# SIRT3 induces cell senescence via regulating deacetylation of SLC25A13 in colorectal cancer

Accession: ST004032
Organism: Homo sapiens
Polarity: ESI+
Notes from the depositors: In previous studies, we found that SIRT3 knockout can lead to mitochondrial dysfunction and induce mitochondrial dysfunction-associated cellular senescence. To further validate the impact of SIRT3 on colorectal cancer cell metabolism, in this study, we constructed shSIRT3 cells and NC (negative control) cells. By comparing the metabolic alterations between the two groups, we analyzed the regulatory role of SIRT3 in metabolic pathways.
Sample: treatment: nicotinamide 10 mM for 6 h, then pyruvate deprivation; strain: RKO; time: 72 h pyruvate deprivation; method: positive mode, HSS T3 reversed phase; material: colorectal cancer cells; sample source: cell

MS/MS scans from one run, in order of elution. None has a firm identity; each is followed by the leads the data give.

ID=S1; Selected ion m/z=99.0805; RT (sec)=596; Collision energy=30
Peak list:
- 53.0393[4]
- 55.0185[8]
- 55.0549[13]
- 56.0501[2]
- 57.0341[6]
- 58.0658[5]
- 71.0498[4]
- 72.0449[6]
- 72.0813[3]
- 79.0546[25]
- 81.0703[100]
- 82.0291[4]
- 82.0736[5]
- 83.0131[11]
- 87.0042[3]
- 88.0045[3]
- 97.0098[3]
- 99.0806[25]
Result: Assigned ions: 81.0703 C6H9+, 55.0549 C4H7+. C6H11O+; most likely C6H10O as [M+H]+. No structure assigned. Confidence 0.78. The spectrum may be mixed.
Structure candidates for C6H10O [M+H]+, most likely first: Cyclohexanone, O=C1CCCCC1: 0.25; 3-methylcyclopentanone, CC1CCC(=O)C1: 0.08; 4-hexen-3-one, CC=CC(=O)CC: 0.07; other: 0.60

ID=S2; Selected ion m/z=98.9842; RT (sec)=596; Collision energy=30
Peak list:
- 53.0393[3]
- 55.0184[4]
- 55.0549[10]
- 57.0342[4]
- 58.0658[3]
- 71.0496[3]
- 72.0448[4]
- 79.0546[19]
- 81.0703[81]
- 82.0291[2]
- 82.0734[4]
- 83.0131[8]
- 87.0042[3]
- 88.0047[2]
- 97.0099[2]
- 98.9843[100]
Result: Unassigned. The spectrum may be mixed.

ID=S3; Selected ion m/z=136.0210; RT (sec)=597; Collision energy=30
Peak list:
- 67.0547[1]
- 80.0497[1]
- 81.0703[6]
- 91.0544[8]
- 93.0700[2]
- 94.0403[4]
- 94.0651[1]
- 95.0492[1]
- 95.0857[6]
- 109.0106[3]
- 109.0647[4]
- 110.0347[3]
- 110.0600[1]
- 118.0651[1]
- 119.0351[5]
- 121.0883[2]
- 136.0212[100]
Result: Best ion formula, uncertain: C7H6NS+. The call may need more than this one scan. The spectrum may be mixed.

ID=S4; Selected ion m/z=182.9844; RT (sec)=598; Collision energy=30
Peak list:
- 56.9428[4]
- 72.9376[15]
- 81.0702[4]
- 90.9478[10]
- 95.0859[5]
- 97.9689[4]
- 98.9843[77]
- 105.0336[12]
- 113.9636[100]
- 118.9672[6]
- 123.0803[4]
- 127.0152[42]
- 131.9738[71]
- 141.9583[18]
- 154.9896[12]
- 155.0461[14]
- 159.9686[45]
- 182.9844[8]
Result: Reads as inorganic or metal-containing ion. Confidence 0.80. The spectrum may be mixed.

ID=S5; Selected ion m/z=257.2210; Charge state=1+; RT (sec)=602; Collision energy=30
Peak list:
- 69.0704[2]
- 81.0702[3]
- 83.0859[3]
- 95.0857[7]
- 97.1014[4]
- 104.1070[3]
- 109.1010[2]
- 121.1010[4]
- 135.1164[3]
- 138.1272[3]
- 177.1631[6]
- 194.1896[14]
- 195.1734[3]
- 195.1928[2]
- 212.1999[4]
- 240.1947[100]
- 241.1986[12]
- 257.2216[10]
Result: Fragments: 240.1947 C14H26NO2+, 194.1896 C13H24N+, 95.0857 C7H11+. C14H29N2O2+; most likely C14H28N2O2 as [M+H]+. No structure assigned. Likely class: Fatty Acyls. Confidence 0.79.
Structure candidates, most likely first: tetradecanediamide, NC(=O)CCCCCCCCCCCCC(N)=O as [M+H]+: 0.44; 13-cyanotridecanoic acid, N#CCCCCCCCCCCCCC(=O)O as [M+NH4]+: 0.07; other: 0.49

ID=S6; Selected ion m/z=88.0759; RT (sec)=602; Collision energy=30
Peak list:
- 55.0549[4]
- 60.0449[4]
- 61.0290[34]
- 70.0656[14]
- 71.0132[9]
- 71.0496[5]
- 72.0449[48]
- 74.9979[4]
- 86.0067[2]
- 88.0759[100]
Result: Fragment formulas: 72.0449 C3H6NO+, 70.0656 C4H8N+. C4H10NO+; most likely C4H9NO as [M+H]+. No structure assigned. Confidence 0.78.
Structure candidates for C4H9NO [M+H]+, most likely first: Dimethylacetamide, CC(=O)N(C)C: 0.22; Butyramide, CCCC(N)=O: 0.12; Isobutyramide, CC(C)C(N)=O: 0.08; other: 0.58

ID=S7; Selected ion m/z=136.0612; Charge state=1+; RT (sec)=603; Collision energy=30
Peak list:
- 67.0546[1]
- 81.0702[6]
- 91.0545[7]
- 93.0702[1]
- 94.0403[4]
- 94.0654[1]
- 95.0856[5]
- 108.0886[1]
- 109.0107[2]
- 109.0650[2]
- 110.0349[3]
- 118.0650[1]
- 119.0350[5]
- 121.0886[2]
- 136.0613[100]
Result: Fragments: 119.0350 C5H3N4+, 94.0403 C4H4N3+. The ion is C5H6N5+. The spectrum may be mixed.

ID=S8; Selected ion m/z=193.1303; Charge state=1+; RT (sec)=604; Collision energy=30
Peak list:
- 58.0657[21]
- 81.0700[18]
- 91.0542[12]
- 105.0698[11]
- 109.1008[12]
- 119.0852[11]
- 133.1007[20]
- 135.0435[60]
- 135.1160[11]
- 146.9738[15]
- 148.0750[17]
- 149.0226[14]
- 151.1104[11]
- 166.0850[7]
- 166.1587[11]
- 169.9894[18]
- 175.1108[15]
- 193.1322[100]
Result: Best ion formula, uncertain: C9H18N2NaO+. Another ion of the same compound would help confirm this.

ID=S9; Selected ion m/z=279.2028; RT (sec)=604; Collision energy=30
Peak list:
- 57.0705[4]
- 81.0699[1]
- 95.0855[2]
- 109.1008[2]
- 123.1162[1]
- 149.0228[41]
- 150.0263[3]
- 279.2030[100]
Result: The ion is C14H28N2NaO2+. Another ion of the same compound would help confirm this.

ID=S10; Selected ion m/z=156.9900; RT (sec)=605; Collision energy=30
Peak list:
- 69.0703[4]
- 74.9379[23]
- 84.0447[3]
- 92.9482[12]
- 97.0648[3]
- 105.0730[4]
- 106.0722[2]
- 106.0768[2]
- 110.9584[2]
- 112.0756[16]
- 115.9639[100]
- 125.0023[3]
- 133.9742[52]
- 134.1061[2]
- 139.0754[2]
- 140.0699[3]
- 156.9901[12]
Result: Reads as inorganic or metal-containing ion. Confidence 0.80.

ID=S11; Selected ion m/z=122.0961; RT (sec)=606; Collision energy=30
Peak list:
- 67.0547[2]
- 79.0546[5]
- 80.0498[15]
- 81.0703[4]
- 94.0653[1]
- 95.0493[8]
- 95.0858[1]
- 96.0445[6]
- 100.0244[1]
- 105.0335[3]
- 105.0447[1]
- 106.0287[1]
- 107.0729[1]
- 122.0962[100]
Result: Main product ions: 80.0498 C5H6N+, 79.0546 C6H7+. C8H12N+; most likely C8H11N as [M+H]+. No structure assigned. Confidence 0.89.

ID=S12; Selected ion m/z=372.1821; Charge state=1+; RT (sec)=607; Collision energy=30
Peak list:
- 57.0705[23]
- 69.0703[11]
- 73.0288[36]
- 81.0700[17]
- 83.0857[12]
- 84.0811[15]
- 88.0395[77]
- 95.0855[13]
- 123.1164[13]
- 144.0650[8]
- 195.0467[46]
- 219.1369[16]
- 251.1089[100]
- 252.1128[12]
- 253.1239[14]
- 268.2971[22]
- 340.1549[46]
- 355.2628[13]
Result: Fragments with one fitting formula: 88.0395 C3H6NO2+, 84.0811 C5H10N+, 81.0700 C6H9+, 73.0288 C3H5O2+, 57.0705 C4H9+. Often a marker: 84.0811 (lysine or pipecolate immonium); isomers are possible.

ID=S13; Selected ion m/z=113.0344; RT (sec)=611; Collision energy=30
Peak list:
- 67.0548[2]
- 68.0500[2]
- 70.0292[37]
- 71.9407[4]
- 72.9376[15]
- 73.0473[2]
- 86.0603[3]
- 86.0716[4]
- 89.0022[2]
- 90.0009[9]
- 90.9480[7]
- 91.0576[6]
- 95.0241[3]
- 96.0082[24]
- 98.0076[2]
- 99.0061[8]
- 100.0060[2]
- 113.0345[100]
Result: Assigned ions: 96.0082 C4H2NO2+, 95.0241 C4H3N2O+, 70.0292 C3H4NO+. Tentatively Uracil, O=c1cc[nH]c(=O)[nH]1 (C4H4N2O2, [M+H]+). Confidence 0.55.
Structure candidates for C4H4N2O2 [M+H]+, most likely first: Uracil, O=c1cc[nH]c(=O)[nH]1: 0.55; other: 0.45

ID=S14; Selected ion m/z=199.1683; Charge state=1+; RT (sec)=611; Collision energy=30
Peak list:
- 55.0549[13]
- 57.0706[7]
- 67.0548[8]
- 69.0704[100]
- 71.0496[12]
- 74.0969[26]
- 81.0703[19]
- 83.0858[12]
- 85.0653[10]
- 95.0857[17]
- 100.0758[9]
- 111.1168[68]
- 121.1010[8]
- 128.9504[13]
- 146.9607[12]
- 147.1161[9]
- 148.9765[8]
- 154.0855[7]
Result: Main product ions: 111.1168 C8H15+, 81.0703 C6H9+, 69.0704 C5H9+. C12H23O2+; most likely C12H22O2 as [M+H]+. No structure assigned. Confidence 0.87.

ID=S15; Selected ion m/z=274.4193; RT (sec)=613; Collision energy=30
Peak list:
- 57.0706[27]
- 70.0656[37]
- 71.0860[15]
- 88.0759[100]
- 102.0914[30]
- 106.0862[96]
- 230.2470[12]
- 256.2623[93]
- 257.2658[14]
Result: Fragments with one fitting formula: 71.0860 C5H11+, 70.0656 C4H8N+. Often a marker: 70.0656 (proline immonium); isomers are possible. The spectrum may be mixed.

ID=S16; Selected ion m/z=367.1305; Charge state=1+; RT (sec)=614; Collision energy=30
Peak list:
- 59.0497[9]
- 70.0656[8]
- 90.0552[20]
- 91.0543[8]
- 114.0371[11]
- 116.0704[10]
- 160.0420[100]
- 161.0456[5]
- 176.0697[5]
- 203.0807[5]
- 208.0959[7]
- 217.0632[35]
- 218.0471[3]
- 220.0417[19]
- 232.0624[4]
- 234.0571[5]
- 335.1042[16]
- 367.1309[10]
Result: Peaks explained: 220.0417 C11H10NO2S+, 217.0632 C8H13N2O3S+, 160.0420 C6H10NO2S+, 90.0552 C3H8NO2+. Likely COC(=O)C(NC(=O)Cc1ccccc1)C1NC(C(=O)O)C(C)(C)S1 (C17H22N2O5S, [M+H]+). Likely class: Carboxylic acids and derivatives. Confidence 0.72.
Structure candidates for C17H22N2O5S [M+H]+, most likely first: COC(=O)C(NC(=O)Cc1ccccc1)C1NC(C(=O)O)C(C)(C)S1: 0.72; other: 0.28

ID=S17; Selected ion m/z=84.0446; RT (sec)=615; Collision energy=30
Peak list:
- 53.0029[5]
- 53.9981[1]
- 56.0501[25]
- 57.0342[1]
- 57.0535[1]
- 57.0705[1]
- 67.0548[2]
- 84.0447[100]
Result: Neutral losses: CO to 56.0501. The spectrum may be mixed.

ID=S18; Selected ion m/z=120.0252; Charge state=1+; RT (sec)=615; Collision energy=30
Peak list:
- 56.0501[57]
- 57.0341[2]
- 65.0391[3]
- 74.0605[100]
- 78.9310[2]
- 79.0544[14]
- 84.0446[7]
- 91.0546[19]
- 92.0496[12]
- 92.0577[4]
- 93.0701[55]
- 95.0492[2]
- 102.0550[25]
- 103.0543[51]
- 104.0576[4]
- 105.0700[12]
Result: No confident match or formula.

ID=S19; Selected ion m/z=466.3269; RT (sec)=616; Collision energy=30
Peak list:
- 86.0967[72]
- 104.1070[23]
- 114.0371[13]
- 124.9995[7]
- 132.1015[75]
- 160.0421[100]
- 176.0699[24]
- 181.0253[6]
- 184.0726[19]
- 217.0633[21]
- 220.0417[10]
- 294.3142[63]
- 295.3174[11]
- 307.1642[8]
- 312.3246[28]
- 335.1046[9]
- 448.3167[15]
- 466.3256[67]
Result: Fragments with one fitting formula: 132.1015 C6H14NO2+, 104.1070 C5H14NO+, 86.0967 C5H12N+. Often a marker: 104.1070 (choline); isomers are possible. The spectrum may be mixed.

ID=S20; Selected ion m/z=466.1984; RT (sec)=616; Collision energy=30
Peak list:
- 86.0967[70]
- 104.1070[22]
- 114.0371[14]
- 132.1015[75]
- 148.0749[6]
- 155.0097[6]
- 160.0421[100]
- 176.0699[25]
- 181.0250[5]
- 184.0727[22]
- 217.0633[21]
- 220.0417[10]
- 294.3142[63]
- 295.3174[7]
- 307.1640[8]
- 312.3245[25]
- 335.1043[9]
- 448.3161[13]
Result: Assigned ions: 160.0421 C6H10NO2S+, 132.1015 C6H14NO2+, 86.0967 C5H12N+. Best ion formula, uncertain: C22H32N3O6S+. Confidence 0.53.
Structure candidates for C22H31N3O6S [M+H]+, most likely first: CCC(C)C(NC(=O)C(NC(=O)Cc1ccccc1)C1NC(C(=O)O)C(C)(C)S1)C(=O)O (in silico): 0.08; CC1(C)SC(C(NC(=O)Cc2ccccc2)C(=O)NCCCCCC(=O)O)NC1C(=O)O: 0.06; other: 0.86

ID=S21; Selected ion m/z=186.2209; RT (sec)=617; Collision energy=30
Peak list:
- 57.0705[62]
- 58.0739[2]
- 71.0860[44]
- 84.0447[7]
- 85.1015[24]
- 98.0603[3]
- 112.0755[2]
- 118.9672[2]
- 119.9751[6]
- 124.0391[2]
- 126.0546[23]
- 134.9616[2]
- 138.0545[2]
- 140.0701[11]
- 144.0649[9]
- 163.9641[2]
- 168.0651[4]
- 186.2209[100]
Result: The ion is C12H28N+. Likely class: Organonitrogen compounds. A better scan would help confirm this. Confidence 0.97.

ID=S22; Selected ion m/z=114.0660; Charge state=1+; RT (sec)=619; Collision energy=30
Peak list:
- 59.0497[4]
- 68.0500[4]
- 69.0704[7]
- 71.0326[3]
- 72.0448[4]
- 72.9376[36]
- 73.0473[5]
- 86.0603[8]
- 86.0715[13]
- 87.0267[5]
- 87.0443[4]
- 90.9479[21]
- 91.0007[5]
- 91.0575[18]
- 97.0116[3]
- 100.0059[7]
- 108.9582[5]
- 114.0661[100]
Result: Best ion formula, uncertain: C4H8N3O+. The call may need more than this one scan. The spectrum may be mixed.

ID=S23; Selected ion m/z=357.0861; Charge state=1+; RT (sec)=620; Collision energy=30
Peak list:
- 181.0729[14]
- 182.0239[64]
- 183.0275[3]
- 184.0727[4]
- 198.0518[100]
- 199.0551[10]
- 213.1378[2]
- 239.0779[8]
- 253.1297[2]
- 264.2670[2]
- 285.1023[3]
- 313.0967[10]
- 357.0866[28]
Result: Assigned ions: 198.0518 C10H9NNaO2+, 181.0729 C10H10N2Na+. Likely Penicillin G, CC1(C)SC2C(NC(=O)Cc3ccccc3)C(=O)N2C1C(=O)O or a close isomer (C16H18N2O4S, [M+Na]+). Likely class: Peptidomimetics. Confidence 0.89.
Structure candidates for C16H18N2O4S [M+Na]+, most likely first: Penicillin G, CC1(C)SC2C(NC(=O)Cc3ccccc3)C(=O)N2C1C(=O)O: 0.89; other: 0.11

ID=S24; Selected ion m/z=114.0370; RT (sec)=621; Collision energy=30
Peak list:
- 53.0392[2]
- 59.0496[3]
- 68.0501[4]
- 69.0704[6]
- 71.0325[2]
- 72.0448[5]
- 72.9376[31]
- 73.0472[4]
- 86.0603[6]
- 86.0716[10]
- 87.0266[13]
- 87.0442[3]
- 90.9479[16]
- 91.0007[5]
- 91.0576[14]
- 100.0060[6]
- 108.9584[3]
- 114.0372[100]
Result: Fragments: 87.0266 C4H7S+, 68.0501 C4H6N+. Best ion formula, uncertain: C5H8NS+. The spectrum may be mixed.

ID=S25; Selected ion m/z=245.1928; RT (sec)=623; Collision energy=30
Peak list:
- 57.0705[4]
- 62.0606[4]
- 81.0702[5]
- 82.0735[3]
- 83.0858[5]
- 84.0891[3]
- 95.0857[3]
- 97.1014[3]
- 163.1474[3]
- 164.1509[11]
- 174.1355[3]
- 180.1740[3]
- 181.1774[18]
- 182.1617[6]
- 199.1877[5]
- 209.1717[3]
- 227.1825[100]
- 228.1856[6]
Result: The ion is C13H26NO3+. What was isolated is the M+1 isotope of that ion.
